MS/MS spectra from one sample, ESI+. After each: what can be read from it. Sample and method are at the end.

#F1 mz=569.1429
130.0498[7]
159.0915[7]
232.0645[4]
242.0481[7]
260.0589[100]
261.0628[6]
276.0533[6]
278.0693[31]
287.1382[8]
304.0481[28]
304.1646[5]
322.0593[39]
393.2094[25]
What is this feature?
By mass alone: 159.0915 C10H11N2+, 130.0498 C5H8NO3+. Formula: undetermined. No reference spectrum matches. It comes off at 2.3 min.

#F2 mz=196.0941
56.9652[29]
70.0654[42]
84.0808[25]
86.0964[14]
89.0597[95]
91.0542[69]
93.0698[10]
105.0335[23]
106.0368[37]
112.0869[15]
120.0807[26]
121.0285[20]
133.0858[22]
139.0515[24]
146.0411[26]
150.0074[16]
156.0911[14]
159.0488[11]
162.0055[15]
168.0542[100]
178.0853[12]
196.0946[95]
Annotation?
Ion C8H15NNaO3+, likely [M+Na]+ of C8H15NO3; structure open. This ion alone may not settle the call. It comes off at 2.3 min.
Peak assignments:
  70.0654 = C4H8N+
  84.0808 = C5H10N+
  86.0964 = C5H12N+
  89.0597 = C4H9O2+
  91.0542 = C7H7+
  93.0698 = C7H9+
  105.0335 = C7H5O+
  120.0807 = C8H10N+
  196.0946 = C8H15NNaO3+ precursor

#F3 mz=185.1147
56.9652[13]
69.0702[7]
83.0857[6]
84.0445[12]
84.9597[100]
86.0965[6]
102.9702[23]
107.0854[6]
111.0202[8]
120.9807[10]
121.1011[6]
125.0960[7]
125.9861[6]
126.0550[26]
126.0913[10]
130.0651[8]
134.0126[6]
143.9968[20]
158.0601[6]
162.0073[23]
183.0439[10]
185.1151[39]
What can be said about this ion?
The ion is C8H18NaO3+. This ion alone may not settle the call. Some main peaks are unassigned, so the spectrum may be mixed. It comes off at 2.9 min.

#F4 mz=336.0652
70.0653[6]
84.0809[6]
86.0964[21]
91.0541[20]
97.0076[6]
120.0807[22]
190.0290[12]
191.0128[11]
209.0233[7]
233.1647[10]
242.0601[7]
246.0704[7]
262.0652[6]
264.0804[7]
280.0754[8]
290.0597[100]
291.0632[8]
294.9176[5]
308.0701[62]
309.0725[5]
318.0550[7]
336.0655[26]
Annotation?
Neutral losses: CO to 308.0701, CH2O2 to 290.0597. Ranked ion formulas (unconfirmed): C14H14N3O5S+, score 0.70. Top candidate: [M+H]+ of C14H13N3O5S. Under C14H14N3O5S+: fragment formulas: 318.0550 C14H12N3O4S+, 308.0701 C13H14N3O4S+, 290.0597 C13H12N3O3S+, 280.0754 C12H14N3O3S+, 264.0804 C12H14N3O2S+, 262.0652 C12H12N3O2S+, 246.0704 C12H12N3OS+, 120.0807 C8H10N+, 91.0541 C7H7+, 70.0653 C4H8N+. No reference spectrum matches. It comes off at 2.3 min.

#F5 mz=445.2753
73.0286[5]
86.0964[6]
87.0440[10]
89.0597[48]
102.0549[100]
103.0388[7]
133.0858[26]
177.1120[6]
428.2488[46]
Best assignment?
Best ion formula, uncertain: C18H41N2O10+. This ion alone may not settle the call. It comes off at 2.6 min.
Peak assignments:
  73.0286 = C3H5O2+
  86.0964 = C5H12N+
  87.0440 = C4H7O2+
  89.0597 = C4H9O2+
  102.0549 = C4H8NO2+
  103.0388 = C4H7O3+
  177.1120 = C8H17O4+
  428.2488 = C18H38NO10+

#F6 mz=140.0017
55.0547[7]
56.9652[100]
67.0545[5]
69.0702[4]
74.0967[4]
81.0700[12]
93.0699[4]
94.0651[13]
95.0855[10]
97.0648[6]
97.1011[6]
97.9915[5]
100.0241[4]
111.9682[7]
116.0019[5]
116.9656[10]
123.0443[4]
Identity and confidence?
Best ion formula, uncertain: C2H6NO4S+. The call may need more than this one scan. Some main peaks are unassigned, so the spectrum may be mixed. It comes off at 2.3 min.

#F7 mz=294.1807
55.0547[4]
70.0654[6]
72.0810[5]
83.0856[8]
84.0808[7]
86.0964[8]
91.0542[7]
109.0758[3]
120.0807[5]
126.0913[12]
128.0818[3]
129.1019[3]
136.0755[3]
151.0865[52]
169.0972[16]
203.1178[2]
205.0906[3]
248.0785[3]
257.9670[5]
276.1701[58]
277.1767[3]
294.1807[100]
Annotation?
Ion C15H24N3O3+, likely [M+H]+ of C15H23N3O3; structure open. This scan alone may not settle the call. It comes off at 2.3 min.
Peak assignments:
  55.0547 = C4H7+
  70.0654 = C4H8N+
  72.0810 = C4H10N+
  83.0856 = C6H11+
  84.0808 = C5H10N+
  86.0964 = C5H12N+
  91.0542 = C7H7+
  109.0758 = C6H9N2+
  120.0807 = C8H10N+
  126.0913 = C7H12NO+
  128.0818 = C5H10N3O+
  129.1019 = C6H13N2O+
  136.0755 = C8H10NO+
  151.0865 = C8H11N2O+
  169.0972 = C8H13N2O2+
  203.1178 = C12H15N2O+
  276.1701 = C15H22N3O2+
  294.1807 = C15H24N3O3+ precursor

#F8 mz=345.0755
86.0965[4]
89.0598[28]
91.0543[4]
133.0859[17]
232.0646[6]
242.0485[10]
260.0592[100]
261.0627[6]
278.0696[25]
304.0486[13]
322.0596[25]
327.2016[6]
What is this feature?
By mass alone: 89.0598 C4H9O2+. Commonly read as 89.0598 (polyethylene glycol unit), though other structures fit. Formula: undetermined. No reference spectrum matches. It comes off at 2.4 min.

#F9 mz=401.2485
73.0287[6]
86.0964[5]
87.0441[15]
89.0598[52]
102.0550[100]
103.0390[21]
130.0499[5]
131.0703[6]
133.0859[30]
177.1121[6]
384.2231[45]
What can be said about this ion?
Neutral losses: NH3 to 384.2231. By mass alone: 131.0703 C6H11O3+, 103.0390 C4H7O3+, 102.0550 C4H8NO2+, 89.0598 C4H9O2+, 87.0441 C4H7O2+, 73.0287 C3H5O2+. Commonly read as 89.0598 (polyethylene glycol unit), though other structures fit. Ranked ion formulas (unconfirmed): C16H37N2O9+, score 0.43. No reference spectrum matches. It comes off at 2.4 min.

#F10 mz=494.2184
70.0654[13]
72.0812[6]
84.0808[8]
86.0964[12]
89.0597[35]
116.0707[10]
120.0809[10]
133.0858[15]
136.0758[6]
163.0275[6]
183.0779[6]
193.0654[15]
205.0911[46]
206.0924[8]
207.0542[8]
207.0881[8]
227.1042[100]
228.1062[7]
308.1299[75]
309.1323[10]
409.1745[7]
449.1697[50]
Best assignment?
By mass alone: 136.0758 C8H10NO+, 120.0809 C8H10N+, 116.0707 C5H10NO2+, 89.0597 C4H9O2+, 86.0964 C5H12N+, 84.0808 C5H10N+, 72.0812 C4H10N+, 70.0654 C4H8N+. Commonly read as 89.0597 (polyethylene glycol unit), though other structures fit. Formula: undetermined. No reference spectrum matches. It comes off at 2.4 min.

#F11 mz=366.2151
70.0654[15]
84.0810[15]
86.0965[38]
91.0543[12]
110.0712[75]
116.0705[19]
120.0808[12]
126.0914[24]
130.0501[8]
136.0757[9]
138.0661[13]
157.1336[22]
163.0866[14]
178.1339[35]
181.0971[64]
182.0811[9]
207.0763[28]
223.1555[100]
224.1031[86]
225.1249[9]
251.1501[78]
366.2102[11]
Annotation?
Ion C17H28N5O4+, likely [M+H]+ of C17H27N5O4; structure open. This scan alone may not settle the call. It comes off at 2.3 min.
Possible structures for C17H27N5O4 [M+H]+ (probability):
  CCC(C)C(NC(=O)C(N)Cc1cnc[nH]1)C(=O)N1CCCC1C(=O)O, p=0.14
  CC(C)CC(NC(=O)C(N)Cc1cnc[nH]1)C(=O)N1CCCC1C(=O)O, p=0.13
  none of these, p=0.73
Peak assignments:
  70.0654 = C4H8N+
  84.0810 = C5H10N+
  86.0965 = C5H12N+
  91.0543 = C7H7+
  110.0712 = C5H8N3+
  116.0705 = C5H10NO2+
  120.0808 = C8H10N+
  126.0914 = C7H12NO+
  130.0501 = C5H8NO3+
  136.0757 = C8H10NO+
  138.0661 = C6H8N3O+
  157.1336 = C8H17N2O+
  163.0866 = C9H11N2O+
  178.1339 = C10H16N3+
  181.0971 = C9H13N2O2+
  182.0811 = C9H12NO3+
  207.0763 = C10H11N2O3+
  223.1555 = C11H19N4O+
  224.1031 = C10H14N3O3+
  251.1501 = C12H19N4O2+
  366.2102 = C17H28N5O4+ precursor

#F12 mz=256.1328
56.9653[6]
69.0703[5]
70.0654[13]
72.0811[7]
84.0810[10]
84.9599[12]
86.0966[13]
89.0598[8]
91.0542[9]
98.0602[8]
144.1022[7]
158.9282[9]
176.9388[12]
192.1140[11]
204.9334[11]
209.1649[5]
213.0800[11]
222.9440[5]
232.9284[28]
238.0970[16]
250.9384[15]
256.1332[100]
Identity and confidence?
Best ion formula, uncertain: C16H18NO2+. It comes off at 2.4 min.

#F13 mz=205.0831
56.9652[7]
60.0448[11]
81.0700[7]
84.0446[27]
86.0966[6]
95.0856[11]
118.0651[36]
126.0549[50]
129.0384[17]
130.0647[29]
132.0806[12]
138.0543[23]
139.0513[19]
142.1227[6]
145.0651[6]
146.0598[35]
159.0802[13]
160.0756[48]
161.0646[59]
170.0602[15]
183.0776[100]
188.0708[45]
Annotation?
By mass alone: 132.0806 C9H10N+, 130.0647 C9H8N+, 126.0549 C6H8NO2+, 95.0856 C7H11+, 86.0966 C5H12N+, 84.0446 C4H6NO+, 81.0700 C6H9+, 60.0448 C2H6NO+. Commonly read as 130.0647 (indole methylene), 84.0446 (glutamate or glutamine fragment), though other structures fit. Formula: undetermined. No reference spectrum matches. It comes off at 2.7 min.

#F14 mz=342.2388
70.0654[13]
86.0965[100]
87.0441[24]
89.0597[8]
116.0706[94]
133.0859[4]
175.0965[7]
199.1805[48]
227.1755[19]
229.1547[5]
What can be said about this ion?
Tentatively Ile-Ile-Pro, CCC(C)C(N)C(=O)NC(C(=O)N1CCCC1C(=O)O)C(C)CC or a related isomer (C17H31N3O4, [M+H]+). Class: Carboxylic acids and derivatives. It comes off at 2.5 min.
Possible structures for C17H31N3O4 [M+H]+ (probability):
  Ile-Ile-Pro, CCC(C)C(N)C(=O)NC(C(=O)N1CCCC1C(=O)O)C(C)CC, p=0.25
  Ile-Leu-Pro, CCC(C)C(N)C(=O)NC(CC(C)C)C(=O)N1CCCC1C(=O)O, p=0.08
  Leu-Ile-Pro, CCC(C)C(NC(=O)C(N)CC(C)C)C(=O)N1CCCC1C(=O)O, p=0.05
  Leu-Leu-Pro, CC(C)CC(N)C(=O)NC(CC(C)C)C(=O)N1CCCC1C(=O)O, p=0.05
  none of these, p=0.57
Peak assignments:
  70.0654 = C4H8N+
  86.0965 = C5H12N+
  87.0441 = C4H7O2+
  116.0706 = C5H10NO2+
  175.0965 = C8H15O4+
  199.1805 = C11H23N2O+
  227.1755 = C12H23N2O2+
  229.1547 = C11H21N2O3+

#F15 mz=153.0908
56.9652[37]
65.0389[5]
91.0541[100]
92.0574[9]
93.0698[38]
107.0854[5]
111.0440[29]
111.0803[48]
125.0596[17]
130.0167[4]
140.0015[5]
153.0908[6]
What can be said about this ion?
Ion C9H13O2+, likely [M+H]+ of C9H12O2; structure open. It comes off at 2.3 min.
Peak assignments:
  65.0389 = C5H5+
  91.0541 = C7H7+
  93.0698 = C7H9+
  107.0854 = C8H11+
  111.0440 = C6H7O2+
  111.0803 = C7H11O+
  125.0596 = C7H9O2+
  153.0908 = C9H13O2+ precursor

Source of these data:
Species: Homo sapiens
Mass spectrometer: Q Exactive
Study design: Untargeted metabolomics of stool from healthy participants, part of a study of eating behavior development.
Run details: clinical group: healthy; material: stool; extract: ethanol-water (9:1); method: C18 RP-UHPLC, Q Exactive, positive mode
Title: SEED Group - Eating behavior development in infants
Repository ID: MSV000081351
